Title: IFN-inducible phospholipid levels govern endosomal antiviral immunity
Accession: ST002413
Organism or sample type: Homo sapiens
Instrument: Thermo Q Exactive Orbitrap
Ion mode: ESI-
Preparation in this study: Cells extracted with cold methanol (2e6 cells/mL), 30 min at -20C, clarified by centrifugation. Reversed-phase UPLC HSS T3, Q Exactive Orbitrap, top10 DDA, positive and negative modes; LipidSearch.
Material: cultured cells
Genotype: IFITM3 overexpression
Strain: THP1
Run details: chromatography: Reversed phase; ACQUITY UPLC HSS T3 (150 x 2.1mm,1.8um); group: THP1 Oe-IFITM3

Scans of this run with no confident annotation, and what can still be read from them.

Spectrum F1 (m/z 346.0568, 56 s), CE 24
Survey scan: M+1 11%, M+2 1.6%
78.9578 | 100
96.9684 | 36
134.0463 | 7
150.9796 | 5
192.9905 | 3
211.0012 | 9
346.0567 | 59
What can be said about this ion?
The ion is C10H13N5O7P-. This scan alone may not settle the call.

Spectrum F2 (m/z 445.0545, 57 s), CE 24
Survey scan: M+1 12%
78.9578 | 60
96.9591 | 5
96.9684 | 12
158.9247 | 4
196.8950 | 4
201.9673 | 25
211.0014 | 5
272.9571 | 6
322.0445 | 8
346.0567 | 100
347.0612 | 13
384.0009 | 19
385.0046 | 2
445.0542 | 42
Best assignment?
Tentative composition C11H19N4O11P2-. This scan alone may not settle the call.

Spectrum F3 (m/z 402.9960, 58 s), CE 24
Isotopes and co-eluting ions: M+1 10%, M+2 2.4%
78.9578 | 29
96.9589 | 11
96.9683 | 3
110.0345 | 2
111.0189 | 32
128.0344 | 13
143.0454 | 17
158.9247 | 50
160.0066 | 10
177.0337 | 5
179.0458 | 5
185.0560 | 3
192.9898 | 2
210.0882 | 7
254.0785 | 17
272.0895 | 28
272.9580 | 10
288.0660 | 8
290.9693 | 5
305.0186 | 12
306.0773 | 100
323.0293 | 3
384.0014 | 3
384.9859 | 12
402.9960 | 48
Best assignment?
[M-H]- of C9H14N2O12P2; best candidate, uncertain: Uridine 5'-diphosphate, O=c1ccn(C2OC(COP(=O)(O)OP(=O)(O)O)C(O)C2O)c(=O)[nH]1. Some main peaks are unassigned, so the spectrum may be mixed.

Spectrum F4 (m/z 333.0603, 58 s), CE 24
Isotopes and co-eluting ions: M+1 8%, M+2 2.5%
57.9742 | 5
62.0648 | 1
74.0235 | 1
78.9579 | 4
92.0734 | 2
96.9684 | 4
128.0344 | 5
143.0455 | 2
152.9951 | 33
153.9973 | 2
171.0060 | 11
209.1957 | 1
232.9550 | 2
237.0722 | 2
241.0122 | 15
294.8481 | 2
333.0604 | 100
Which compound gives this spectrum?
Losses from the precursor: C6H10O5 to 171.0060, C6H12O6 to 152.9951.

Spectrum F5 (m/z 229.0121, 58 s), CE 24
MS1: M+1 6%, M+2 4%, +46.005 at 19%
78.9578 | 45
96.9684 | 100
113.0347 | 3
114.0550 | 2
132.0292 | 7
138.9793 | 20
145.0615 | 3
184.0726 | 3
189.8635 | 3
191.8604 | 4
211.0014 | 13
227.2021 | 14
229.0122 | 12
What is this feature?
Losses from the precursor: H2O to 211.0014, C5H8O4 to 96.9684.

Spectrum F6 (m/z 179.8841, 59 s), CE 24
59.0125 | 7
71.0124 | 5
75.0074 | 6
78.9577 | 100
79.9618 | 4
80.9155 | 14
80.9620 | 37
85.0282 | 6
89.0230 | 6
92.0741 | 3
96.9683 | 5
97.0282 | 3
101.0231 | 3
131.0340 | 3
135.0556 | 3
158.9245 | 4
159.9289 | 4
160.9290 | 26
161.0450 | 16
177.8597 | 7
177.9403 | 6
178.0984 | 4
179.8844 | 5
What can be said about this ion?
Likely inorganic or metal-containing ion. Confidence 0.80.

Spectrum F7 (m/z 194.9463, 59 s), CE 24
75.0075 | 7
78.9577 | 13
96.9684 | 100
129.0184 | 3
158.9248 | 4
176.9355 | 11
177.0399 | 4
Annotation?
Probably not a sample metabolite as such: salt cluster ion, C2H5O6PK-. Confidence 0.97.

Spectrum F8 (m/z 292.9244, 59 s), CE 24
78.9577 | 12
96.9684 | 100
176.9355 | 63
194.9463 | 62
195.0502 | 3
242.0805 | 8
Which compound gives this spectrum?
Likely inorganic or metal-containing ion. Confidence 0.80.

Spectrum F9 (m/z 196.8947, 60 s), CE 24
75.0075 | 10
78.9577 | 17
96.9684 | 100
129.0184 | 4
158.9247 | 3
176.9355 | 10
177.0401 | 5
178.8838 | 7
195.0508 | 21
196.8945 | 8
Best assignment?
Likely inorganic or metal-containing ion. Confidence 0.80.

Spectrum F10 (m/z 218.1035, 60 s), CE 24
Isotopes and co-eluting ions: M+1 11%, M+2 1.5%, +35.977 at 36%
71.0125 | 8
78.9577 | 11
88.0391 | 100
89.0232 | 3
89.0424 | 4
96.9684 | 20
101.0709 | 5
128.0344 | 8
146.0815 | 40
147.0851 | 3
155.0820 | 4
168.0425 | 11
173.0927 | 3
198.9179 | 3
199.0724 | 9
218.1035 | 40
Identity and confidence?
Likely formula C9H17NO5 ([M-H]-, ion C9H16NO5-).

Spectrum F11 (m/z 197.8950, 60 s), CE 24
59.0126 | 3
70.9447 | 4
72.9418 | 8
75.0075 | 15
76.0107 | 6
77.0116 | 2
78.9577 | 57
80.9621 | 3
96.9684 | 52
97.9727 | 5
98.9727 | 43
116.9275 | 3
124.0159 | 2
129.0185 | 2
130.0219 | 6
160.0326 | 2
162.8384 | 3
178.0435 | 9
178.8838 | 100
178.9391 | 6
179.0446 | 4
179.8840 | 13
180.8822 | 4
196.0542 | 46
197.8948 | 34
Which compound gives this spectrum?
Likely inorganic or metal-containing ion. Confidence 0.80.

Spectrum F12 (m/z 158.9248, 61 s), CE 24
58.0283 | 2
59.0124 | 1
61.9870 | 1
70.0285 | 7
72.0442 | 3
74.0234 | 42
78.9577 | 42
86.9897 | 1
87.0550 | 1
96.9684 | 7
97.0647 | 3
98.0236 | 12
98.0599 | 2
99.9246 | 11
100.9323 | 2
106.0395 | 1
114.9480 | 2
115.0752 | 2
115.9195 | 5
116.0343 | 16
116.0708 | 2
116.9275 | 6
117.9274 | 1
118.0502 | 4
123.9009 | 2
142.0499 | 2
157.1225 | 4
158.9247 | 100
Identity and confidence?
The ion at 78.9577 would be the monomer if this is a proton-bound dimer. Losses from the precursor: HNCO to 115.9195, HPO3 to 78.9577.

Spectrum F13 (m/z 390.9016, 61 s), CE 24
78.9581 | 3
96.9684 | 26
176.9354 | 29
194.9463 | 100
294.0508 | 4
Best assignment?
Likely inorganic or metal-containing ion. Confidence 0.80.

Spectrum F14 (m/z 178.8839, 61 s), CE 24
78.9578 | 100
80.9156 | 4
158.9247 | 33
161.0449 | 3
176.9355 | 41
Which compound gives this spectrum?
Likely inorganic or metal-containing ion. Confidence 0.80. The spectrum may be mixed.

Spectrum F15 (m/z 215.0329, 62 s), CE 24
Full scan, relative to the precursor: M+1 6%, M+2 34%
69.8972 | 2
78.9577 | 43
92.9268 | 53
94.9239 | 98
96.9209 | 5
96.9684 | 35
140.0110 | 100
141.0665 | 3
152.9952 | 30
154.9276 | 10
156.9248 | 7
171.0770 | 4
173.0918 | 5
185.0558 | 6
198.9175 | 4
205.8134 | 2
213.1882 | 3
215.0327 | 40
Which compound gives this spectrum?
Likely inorganic or metal-containing ion. This scan alone may not settle the call. Confidence 0.78.

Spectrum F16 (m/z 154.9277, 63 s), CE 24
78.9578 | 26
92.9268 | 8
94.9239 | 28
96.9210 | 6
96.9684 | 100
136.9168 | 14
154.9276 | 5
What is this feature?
Likely inorganic or metal-containing ion. Confidence 0.80.

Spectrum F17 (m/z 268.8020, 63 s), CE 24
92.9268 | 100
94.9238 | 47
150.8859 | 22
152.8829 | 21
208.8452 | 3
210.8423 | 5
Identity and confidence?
Likely inorganic or metal-containing ion. Confidence 0.80.

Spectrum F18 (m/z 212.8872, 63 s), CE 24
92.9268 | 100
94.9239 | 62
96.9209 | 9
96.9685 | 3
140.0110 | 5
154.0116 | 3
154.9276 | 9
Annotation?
Likely inorganic or metal-containing ion. Confidence 0.80.

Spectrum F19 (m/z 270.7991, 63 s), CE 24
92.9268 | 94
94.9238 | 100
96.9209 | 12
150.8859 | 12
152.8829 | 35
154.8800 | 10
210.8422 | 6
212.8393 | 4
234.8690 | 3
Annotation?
Likely inorganic or metal-containing ion. Confidence 0.80.
